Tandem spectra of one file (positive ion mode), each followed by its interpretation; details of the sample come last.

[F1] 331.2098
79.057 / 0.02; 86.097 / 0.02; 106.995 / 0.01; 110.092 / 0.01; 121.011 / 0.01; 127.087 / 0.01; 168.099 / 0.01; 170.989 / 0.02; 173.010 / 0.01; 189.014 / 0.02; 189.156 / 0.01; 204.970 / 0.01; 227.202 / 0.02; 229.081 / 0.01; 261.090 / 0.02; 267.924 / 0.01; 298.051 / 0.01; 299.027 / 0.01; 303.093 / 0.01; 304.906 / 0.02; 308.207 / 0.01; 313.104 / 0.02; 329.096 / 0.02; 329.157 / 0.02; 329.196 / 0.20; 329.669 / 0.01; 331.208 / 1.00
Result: Low-mass fragments fit 127.087 C6H11N2O+, 86.097 C5H12N+. No formula scored well. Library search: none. Elutes at 209 s.

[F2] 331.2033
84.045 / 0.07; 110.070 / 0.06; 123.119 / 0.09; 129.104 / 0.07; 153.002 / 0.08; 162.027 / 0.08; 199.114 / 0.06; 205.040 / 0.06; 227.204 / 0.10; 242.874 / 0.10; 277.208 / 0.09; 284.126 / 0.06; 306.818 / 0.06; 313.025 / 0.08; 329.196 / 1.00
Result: Low-mass fragments fit 110.070 C5H8N3+, 84.045 C4H6NO+. No formula scored well. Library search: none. Elutes at 210 s.

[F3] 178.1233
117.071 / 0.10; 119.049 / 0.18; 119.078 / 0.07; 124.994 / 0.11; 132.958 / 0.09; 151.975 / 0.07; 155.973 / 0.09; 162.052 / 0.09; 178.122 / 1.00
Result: Best ion formula, uncertain: C11H16NO+. Elutes at 212 s.

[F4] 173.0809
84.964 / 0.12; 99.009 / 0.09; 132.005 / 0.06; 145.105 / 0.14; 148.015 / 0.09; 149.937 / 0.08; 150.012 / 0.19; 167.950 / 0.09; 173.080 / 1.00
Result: Best ion formula, uncertain: C8H13O4+. A better scan would help confirm this. Elutes at 213 s.

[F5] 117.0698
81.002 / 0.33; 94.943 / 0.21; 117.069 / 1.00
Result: Best ion formula, uncertain: C9H9+. A better scan would help confirm this. Elutes at 226 s.

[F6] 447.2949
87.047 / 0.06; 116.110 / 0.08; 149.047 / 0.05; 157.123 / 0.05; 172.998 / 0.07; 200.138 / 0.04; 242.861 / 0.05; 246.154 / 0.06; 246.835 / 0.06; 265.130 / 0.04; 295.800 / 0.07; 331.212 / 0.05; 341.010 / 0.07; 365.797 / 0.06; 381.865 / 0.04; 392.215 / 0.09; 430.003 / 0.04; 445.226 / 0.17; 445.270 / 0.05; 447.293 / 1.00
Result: Best ion formula, uncertain: C21H44NaO8+. This ion alone may not settle the call. Elutes at 248 s.

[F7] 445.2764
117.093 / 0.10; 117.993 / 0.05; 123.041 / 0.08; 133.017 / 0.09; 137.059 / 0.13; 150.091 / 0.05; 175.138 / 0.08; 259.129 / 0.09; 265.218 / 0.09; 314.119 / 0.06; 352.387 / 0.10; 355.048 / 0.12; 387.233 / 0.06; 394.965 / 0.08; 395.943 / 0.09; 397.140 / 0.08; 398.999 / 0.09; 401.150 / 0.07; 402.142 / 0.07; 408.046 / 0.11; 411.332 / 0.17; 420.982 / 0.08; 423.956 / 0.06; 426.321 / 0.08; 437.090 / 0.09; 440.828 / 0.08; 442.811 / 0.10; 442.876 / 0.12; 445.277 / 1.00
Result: Best ion formula, uncertain: C21H42NaO8+. This ion alone may not settle the call. Elutes at 254 s.

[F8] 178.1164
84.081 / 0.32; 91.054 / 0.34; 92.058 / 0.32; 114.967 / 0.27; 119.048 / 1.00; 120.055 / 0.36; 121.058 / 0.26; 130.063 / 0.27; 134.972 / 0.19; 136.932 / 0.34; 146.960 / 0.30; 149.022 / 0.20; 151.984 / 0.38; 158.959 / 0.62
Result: No formula scored well. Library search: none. Elutes at 259 s.

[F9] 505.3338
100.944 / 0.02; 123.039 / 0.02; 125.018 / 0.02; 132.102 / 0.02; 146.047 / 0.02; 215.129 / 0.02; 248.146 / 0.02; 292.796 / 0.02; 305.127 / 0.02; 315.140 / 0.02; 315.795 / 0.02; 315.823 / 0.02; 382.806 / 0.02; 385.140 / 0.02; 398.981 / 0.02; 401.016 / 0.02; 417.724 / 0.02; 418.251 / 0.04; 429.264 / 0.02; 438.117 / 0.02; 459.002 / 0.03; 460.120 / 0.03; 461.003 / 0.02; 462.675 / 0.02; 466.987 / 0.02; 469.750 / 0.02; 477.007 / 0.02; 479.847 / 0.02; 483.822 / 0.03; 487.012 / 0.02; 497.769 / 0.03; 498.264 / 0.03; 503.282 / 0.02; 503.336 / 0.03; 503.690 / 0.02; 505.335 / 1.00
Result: Best ion formula, uncertain: C26H49O9+. A better scan would help confirm this. Elutes at 268 s.

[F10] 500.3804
117.092 / 0.71 C6H13O2+; 118.097 / 0.29; 123.031 / 0.08; 173.130 / 0.07; 175.025 / 0.07; 175.132 / 0.40 C9H19O3+; 224.066 / 0.06; 233.174 / 0.37 C12H25O4+; 234.177 / 0.20; 248.968 / 0.07; 262.983 / 0.07; 276.914 / 0.05; 289.101 / 0.06; 295.072 / 0.06; 300.209 / 0.06; 305.269 / 0.10 C17H37O4+; 311.116 / 0.07; 322.930 / 0.05; 328.902 / 0.07; 331.983 / 0.06; 349.258 / 0.10; 350.273 / 0.08; 367.273 / 0.06; 368.265 / 0.06 C17H38NO7+; 435.152 / 0.06; 456.987 / 0.06; 467.001 / 0.09; 469.219 / 0.06; 479.069 / 0.07; 483.188 / 0.07; 483.349 / 1.00 C24H51O9+ (NH3 lost); 484.357 / 0.17; 496.146 / 0.06; 497.276 / 0.06; 498.814 / 0.07; 500.379 / 0.51 C24H54NO9+ (precursor)
Result: [M+NH4]+ of C24H50O9; probably PPG (8), CC(O)COC(C)COC(C)COC(C)COC(C)COC(C)COC(C)COC(C)CO or a near isomer. Elutes at 270 s.
Possible structures for C24H50O9 [M+NH4]+ (probability): PPG (8), CC(O)COC(C)COC(C)COC(C)COC(C)COC(C)COC(C)COC(C)CO (0.41) | CC(O)COC(C)COC(C)COC(C)COCC(C)OCC(C)OCC(C)OCC(C)O (0.08) | OCCCOCCCOCCCOCCCOCCCOCCCOCCCOCCCO (0.04) | none of these (0.47)

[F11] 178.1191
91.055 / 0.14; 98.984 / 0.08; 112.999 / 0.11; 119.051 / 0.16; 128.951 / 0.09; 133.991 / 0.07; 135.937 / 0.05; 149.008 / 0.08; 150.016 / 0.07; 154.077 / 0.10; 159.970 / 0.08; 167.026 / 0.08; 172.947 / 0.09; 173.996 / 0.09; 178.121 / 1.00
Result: Best ion formula, uncertain: C9H17NNaO+. A better scan would help confirm this. Elutes at 270 s.

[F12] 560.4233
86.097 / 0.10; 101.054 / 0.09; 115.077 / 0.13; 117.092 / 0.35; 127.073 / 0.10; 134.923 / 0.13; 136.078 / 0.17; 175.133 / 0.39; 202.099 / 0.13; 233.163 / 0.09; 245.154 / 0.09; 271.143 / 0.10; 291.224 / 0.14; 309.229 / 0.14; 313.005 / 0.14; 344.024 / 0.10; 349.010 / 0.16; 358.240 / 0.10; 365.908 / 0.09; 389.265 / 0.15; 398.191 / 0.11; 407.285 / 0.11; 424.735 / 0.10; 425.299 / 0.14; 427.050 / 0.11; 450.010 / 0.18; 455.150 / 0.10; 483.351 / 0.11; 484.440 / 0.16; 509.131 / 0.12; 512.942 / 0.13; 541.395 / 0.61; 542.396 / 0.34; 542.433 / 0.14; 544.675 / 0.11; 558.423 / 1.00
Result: Low-mass fragments fit 117.092 C6H13O2+, 86.097 C5H12N+. No formula scored well. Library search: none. Elutes at 288 s.

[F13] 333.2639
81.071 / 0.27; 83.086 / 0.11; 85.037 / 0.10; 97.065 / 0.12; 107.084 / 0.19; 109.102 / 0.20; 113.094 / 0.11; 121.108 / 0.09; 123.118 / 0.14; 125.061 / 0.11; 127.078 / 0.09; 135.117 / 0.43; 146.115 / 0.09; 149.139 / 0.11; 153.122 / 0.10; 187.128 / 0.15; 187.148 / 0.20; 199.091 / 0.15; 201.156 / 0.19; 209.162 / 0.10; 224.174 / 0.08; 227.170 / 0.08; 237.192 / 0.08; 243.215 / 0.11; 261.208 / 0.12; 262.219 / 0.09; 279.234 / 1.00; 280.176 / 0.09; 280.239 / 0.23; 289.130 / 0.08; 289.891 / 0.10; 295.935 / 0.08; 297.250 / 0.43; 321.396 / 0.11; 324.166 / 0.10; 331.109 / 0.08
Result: Best ion formula, uncertain: C18H37O5+. A better scan would help confirm this. Elutes at 290 s.

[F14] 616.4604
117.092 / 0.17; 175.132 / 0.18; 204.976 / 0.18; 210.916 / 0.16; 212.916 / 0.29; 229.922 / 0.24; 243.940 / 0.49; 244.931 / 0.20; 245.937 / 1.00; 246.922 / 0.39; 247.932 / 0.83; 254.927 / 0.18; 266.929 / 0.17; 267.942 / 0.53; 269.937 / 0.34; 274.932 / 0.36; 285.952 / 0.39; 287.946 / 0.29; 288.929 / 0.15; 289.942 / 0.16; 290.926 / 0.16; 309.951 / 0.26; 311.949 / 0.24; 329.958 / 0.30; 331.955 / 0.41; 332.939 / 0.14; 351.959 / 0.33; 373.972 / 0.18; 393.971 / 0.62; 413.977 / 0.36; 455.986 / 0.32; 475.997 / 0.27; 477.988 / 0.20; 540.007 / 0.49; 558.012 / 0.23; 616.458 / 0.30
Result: Best ion formula, uncertain: C30H66NO11+. A better scan would help confirm this. Some main peaks are unassigned, so the spectrum may be mixed. Elutes at 305 s.

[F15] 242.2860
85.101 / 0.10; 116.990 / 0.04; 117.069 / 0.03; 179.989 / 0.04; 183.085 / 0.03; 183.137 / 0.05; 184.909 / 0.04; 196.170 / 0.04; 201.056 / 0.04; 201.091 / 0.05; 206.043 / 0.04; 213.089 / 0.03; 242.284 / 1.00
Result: No formula scored well. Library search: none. Elutes at 314 s.

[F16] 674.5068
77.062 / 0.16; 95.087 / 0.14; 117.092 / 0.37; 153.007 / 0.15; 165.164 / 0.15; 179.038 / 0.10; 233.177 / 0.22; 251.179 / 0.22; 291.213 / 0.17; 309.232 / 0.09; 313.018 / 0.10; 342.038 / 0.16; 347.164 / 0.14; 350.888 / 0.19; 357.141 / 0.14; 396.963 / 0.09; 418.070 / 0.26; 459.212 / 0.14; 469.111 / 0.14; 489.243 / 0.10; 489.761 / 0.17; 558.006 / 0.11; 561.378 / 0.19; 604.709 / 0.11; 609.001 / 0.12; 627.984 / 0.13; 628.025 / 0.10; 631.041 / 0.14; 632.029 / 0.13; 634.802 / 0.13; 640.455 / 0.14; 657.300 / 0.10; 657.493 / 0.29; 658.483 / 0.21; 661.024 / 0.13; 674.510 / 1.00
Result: Low-mass fragments fit 165.164 C12H21+, 117.092 C6H13O2+. No formula scored well. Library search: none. Elutes at 323 s.

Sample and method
Acquired on: maXis
Study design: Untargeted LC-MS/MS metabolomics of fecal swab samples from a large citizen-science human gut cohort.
Sample metadata: run type: blank
Study: AmericanGut3K dataset
MassIVE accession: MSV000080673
